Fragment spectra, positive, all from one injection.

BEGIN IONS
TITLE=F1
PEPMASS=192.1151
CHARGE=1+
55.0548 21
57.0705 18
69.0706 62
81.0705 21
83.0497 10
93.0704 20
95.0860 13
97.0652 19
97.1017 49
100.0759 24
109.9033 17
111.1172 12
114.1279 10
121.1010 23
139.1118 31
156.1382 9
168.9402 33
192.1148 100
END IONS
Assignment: Precursor loses HCl to 156.1382. Small ions: 139.1118 C9H15O+, 114.1279 C7H16N+, 111.1172 C8H15+, 100.0759 C5H10NO+, 97.1017 C7H13+, 97.0652 C6H9O+, 95.0860 C7H11+, 93.0704 C7H9+, 83.0497 C5H7O+, 81.0705 C6H9+, 57.0705 C4H9+, 55.0548 C4H7+. Eluted at 6.9 min.

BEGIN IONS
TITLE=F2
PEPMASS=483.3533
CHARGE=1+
57.0341 7 C3H5O+
59.0499 100 C3H7O+
74.0971 39
75.1003 7
117.0915 16 C6H13O2+
218.2602 4
END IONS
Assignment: Likely PPG (8), CC(O)COC(C)COC(C)COC(C)COC(C)COC(C)COC(C)COC(C)CO or a close isomer (C24H50O9, [M+H]+). Class: Organooxygen compounds. Confidence 0.78. Eluted at 7.0 min.
Chance of each structure for C24H50O9 [M+H]+: PPG (8), CC(O)COC(C)COC(C)COC(C)COC(C)COC(C)COC(C)COC(C)CO, p=42%; CC(O)COC(C)COC(C)COC(C)COCC(C)OCC(C)OCC(C)OCC(C)O, p=6%; other, p=52%

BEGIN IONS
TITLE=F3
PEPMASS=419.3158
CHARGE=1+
57.0706 56 C4H9+
71.0862 100 C5H11+
74.0970 50
81.0701 11 C6H9+
83.0493 10 C5H7O+
85.1018 51 C6H13+
107.0858 13 C8H11+
109.1012 11 C8H13+
121.1009 10 C9H13+
133.1011 18 C10H13+
149.0234 79 C8H5O3+
171.1164 11
173.0961 12 C12H13O+
199.1129 10 C14H15O+
201.1282 10 C14H17O+
215.1076 11 C14H15O2+
327.1586 11
355.1908 10
END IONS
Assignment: Likely formula C26H42O4 ([M+H]+, ion C26H43O4+). Class: Benzene and substituted derivatives. Confidence 1.00. Eluted at 7.0 min.
Chance of each structure for C26H42O4 [M+H]+: Diisononyl phthalate, CC(C)CCCCCCOC(=O)c1ccccc1C(=O)OCCCCCCC(C)C, p=30%; Maxacalcitol, C=C1C(=CC=C2CCCC3(C)C2CCC3C(C)OCCC(C)(C)O)CC(O)CC1O, p=21%; Bis(3,5,5-trimethylhexyl) phthalate, CC(CCOC(=O)c1ccccc1C(=O)OCCC(C)CC(C)(C)C)CC(C)(C)C, p=8%; bis(2,4-dimethylheptyl) benzene-1,2-dicarboxylate, CCCC(C)CC(C)COC(=O)c1ccccc1C(=O)OCC(C)CC(C)CCC, p=5%; Dinonyl phthalate, CCCCCCCCCOC(=O)c1ccccc1C(=O)OCCCCCCCCC, p=4%; other, p=32%

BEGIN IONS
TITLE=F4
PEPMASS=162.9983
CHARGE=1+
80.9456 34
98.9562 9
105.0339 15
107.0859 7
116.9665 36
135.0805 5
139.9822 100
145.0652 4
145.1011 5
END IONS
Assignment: Reads as inorganic or metal-containing ion. A better scan would help confirm this. Confidence 0.78. Eluted at 7.0 min.

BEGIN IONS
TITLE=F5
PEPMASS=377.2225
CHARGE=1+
57.0706 100 C4H9+
74.0971 9 C4H12N+
105.0340 8 C7H5O+
175.0751 5 C11H11O2+
218.1114 7
222.1159 8
223.1232 53 C15H15N2+
229.1227 4 C15H17O2+
249.1023 53 C16H13N2O+
271.1324 4
292.1513 6
307.1806 7
335.1754 62
377.2211 28 precursor
END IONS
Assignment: Best ion formula, uncertain: C24H29N2O2+. Confidence 0.87. Eluted at 7.0 min.

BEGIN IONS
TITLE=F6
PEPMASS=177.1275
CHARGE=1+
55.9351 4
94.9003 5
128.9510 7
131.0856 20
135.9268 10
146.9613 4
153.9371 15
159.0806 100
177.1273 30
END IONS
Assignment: Likely formula C12H16O ([M+H]+, ion C12H17O+). Much of the strong signal is not assigned to this ion. Eluted at 7.1 min.

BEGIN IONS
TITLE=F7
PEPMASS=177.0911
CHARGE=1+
94.9001 5
128.9510 7
131.0857 20 C10H11+ (loss of CH2O2)
135.9264 9
146.9615 5
153.9369 15
159.0806 100 C11H11O+ (loss of H2O)
177.0911 54 precursor
END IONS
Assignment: Likely formula C11H12O2 ([M+H]+, ion C11H13O2+). Confidence 0.85. Eluted at 7.1 min.

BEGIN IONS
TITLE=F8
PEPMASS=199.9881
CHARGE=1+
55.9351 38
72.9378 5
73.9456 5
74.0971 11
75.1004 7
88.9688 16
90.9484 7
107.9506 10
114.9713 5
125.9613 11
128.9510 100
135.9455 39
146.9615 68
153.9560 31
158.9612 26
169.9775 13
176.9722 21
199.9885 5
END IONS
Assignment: Reads as inorganic or metal-containing ion. Confidence 0.80. Eluted at 7.2 min.

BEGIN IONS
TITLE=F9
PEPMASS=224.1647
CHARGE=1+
150.0914 4 C9H12NO+ (loss of C4H10O)
152.1075 3 C9H14NO+ (loss of C4H8O)
155.9750 8
163.0990 6
164.1070 33 C10H14NO+ (loss of C3H8O)
177.9564 7
178.1225 6 C11H16NO+ (loss of C2H6O)
200.9742 6
206.1317 4
206.1541 81 C13H20NO+ (loss of H2O)
224.1649 100 precursor
END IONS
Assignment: Likely formula C13H21NO2 ([M+H]+, ion C13H22NO2+). Confidence 0.85. Eluted at 7.3 min.

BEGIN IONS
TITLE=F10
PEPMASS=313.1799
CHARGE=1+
107.0858 4 C8H11+
131.0856 5 C10H11+
143.0854 4 C11H11+
145.0648 7 C10H9O+
145.1014 5 C11H13+
157.1013 12 C12H13+
159.0806 100 C11H11O+
169.1006 6
171.1168 6 C13H15+
183.1171 7 C14H15+
185.0962 54 C13H13O+
197.0959 9 C14H13O+
197.1322 4
211.1125 15 C15H15O+
252.1510 8
253.1226 5 C17H17O2+ (loss of C3H8O)
267.1743 19 C19H23O+ (loss of CH2O2)
313.1797 92 precursor
END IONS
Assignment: Likely formula C20H24O3 ([M+H]+, ion C20H25O3+). Confidence 0.80. Eluted at 7.4 min.
Chance of each structure: C=C(C)c1ccc2c(c1)C(=O)CC1C(C)(C(=O)O)CCCC21C as [M+H]+ (in silico), p=9%; 15-Hydroxy-7-oxodehydroabietic acid, CC(C)(O)c1ccc2c(c1)C(=O)CC1C(C)(C(=O)O)CCCC21C as [M+H-H2O]+, p=8%; other, p=83%

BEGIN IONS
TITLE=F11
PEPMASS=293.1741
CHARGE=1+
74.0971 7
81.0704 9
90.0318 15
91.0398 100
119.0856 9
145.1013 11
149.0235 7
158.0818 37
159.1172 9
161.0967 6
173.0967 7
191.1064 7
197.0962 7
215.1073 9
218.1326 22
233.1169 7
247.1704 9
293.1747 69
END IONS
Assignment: Ranked ion formulas (unconfirmed): C16H22N4Na+, score 0.70. If right, neutral C16H22N4, [M+Na]+. If C16H22N4Na+: fragment formulas: 159.1172 C12H15+, 145.1013 C11H13+, 119.0856 C9H11+, 90.0318 C4H5NNa+, 81.0704 C6H9+, 74.0971 C4H12N+. Eluted at 7.4 min.

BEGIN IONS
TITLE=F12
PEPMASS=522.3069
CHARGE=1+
57.0706 11 C4H9+
74.0971 100 C4H12N+
END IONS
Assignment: Best ion formula, uncertain: C28H44NO8+. Confidence 0.56. Eluted at 7.5 min.

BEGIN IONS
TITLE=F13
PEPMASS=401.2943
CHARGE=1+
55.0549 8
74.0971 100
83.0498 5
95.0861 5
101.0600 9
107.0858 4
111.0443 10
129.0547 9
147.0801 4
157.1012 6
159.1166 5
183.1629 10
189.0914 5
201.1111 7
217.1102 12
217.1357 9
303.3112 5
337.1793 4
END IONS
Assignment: Small ions: 129.0547 C6H9O3+, 111.0443 C6H7O2+, 101.0600 C5H9O2+, 83.0498 C5H7O+, 74.0971 C4H12N+, 55.0549 C4H7+. Eluted at 7.5 min.

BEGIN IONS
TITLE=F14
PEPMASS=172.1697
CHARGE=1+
57.0706 6 C4H9+
60.0451 13 C2H6NO+
74.0970 3 C4H12N+ (loss of C6H10O)
89.9404 4
107.9509 3
116.1073 27 C6H14NO+ (loss of C4H8)
125.9613 2
130.1592 23 C8H20N+ (loss of C2H2O)
130.9665 4
148.9771 12
172.1696 100 precursor
END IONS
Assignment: [M+H]+ of C10H21NO; best candidate, uncertain: N,N-Dibutylacetamide, CCCCN(CCCC)C(C)=O. Confidence 0.67. Eluted at 7.5 min.
Chance of each structure for C10H21NO [M+H]+: N,N-Dibutylacetamide, CCCCN(CCCC)C(C)=O, p=67%; other, p=33%

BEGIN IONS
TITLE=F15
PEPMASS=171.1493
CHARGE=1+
55.0550 12 C4H7+
69.0706 11 C5H9+
72.0451 77 C3H6NO+ (loss of C6H13N)
83.0862 29 C6H11+ (loss of C3H8N2O)
89.0715 100 C3H9N2O+ (loss of C6H10)
89.9405 8
107.9506 6
125.9613 5
130.9666 11
143.0856 8
148.9772 31
156.0936 10
171.1494 87 precursor
END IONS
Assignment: Likely formula C9H18N2O ([M+H]+, ion C9H19N2O+). Confidence 0.88. Eluted at 7.6 min.
Chance of each structure for C9H18N2O [M+H]+: 3-Cyclohexyl-1,1-dimethylurea, CN(C)C(=O)NC1CCCCC1, p=49%; other, p=51%

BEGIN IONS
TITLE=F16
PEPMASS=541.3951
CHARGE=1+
57.0343 9 C3H5O+
59.0499 100 C3H7O+
74.0970 46
75.1003 5
117.0910 14 C6H13O2+
END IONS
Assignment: [M+H]+ of C27H56O10, probably PPG (9), CC(O)COC(C)COC(C)COC(C)COC(C)COC(C)COC(C)COC(C)COC(C)CO. Class: Organooxygen compounds. Confidence 0.72. Eluted at 7.7 min.
Chance of each structure for C27H56O10 [M+H]+: PPG (9), CC(O)COC(C)COC(C)COC(C)COC(C)COC(C)COC(C)COC(C)COC(C)CO, p=72%; other, p=28%

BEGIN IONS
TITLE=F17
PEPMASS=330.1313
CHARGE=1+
73.9252 7
74.0971 14 C4H12N+
81.0316 14 C3H6NaO+
100.0914 6
150.0525 100 C6H9NNaO2+
208.0947 36 C9H15NNaO3+
219.0615 15
330.1319 96 precursor
END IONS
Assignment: Best ion formula, uncertain: C16H21NNaO5+. Confidence 0.68. Eluted at 7.7 min.

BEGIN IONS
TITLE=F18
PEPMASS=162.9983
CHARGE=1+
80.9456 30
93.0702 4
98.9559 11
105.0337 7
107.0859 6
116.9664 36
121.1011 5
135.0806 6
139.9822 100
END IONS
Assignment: Reads as inorganic or metal-containing ion. A better scan would help confirm this. Confidence 0.78. Eluted at 7.7 min.

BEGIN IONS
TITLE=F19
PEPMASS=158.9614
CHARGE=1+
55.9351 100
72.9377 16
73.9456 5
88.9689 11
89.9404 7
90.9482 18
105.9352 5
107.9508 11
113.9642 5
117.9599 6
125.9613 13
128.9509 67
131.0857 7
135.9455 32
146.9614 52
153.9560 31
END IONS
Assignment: Reads as inorganic or metal-containing ion. Confidence 0.80. Eluted at 7.8 min.

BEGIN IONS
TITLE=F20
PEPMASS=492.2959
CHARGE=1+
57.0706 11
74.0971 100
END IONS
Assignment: Small ions: 74.0971 C4H12N+. Ranked ion formulas (unconfirmed): C27H42NO7+, score 0.48. Eluted at 7.8 min.

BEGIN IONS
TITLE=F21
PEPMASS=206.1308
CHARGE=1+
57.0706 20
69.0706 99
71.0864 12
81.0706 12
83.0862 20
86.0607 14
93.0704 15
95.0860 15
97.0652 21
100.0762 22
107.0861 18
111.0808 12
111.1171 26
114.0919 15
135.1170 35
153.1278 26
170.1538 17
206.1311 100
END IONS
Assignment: Precursor loses HCl to 170.1538. Small ions: 153.1278 C10H17O+, 135.1170 C10H15+, 114.0919 C6H12NO+, 111.1171 C8H15+, 111.0808 C7H11O+, 107.0861 C8H11+, 100.0762 C5H10NO+, 97.0652 C6H9O+, 95.0860 C7H11+, 93.0704 C7H9+, 86.0607 C4H8NO+, 83.0862 C6H11+, 81.0706 C6H9+, 69.0706 C5H9+. Eluted at 7.9 min.

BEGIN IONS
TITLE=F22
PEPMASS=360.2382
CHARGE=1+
57.0706 10 C4H9+
74.0971 100 C4H12N+
81.0701 6 C6H9+
107.0856 17 C8H11+
109.0651 6 C7H9O+
115.1278 5
121.0648 6 C8H9O+
190.9263 5
221.1821 11
232.0787 10
264.3069 5
300.1651 6
355.1677 5
END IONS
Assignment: Best ion formula, uncertain: C18H34NO6+. Confidence 0.86. Eluted at 7.9 min.

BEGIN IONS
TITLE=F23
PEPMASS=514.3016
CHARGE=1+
57.0705 12 C4H9+
74.0971 100 C4H12N+
217.9480 12
END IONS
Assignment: Best ion formula, uncertain: C26H44NO9+. This ion alone may not settle the call. Confidence 0.52. Eluted at 7.9 min.

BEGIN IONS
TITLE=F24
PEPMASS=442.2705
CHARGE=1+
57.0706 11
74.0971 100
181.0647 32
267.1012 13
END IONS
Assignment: Small ions: 74.0971 C4H12N+. Ranked ion formulas (unconfirmed): C25H36N3O4+, score 0.50. Eluted at 7.9 min.

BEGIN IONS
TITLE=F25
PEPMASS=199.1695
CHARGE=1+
55.0548 9 C4H7+
67.0549 22 C5H7+
69.0706 11 C5H9+
71.0497 10 C4H7O+
74.0971 100
81.0705 57 C6H9+
83.0861 20 C6H11+
85.0653 8 C5H9O+
93.0704 17 C7H9+
95.0860 18 C7H11+
100.0761 32
107.0859 20 C8H11+ (loss of C4H12O2)
121.1013 17 C9H13+ (loss of C3H10O2)
123.1173 21 C9H15+ (loss of C3H8O2)
128.9507 19
146.9614 13
163.1482 14 C12H19+ (loss of 2 H2O)
199.1692 29 precursor
END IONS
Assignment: The ion is C12H23O2+. Confidence 1.00. Eluted at 7.9 min.

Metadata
Source given for the study: environmental samples
Mass spectrometer: Q Exactive HF
Preparation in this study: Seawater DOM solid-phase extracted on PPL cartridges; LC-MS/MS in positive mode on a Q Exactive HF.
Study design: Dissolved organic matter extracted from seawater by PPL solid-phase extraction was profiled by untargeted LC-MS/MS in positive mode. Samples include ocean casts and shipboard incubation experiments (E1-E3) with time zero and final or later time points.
This injection: method: LC-MS/MS positive mode, Q Exactive HF; material: seawater dissolved organic matter; setting: ocean cast 43; extract: PPL solid-phase extraction
Data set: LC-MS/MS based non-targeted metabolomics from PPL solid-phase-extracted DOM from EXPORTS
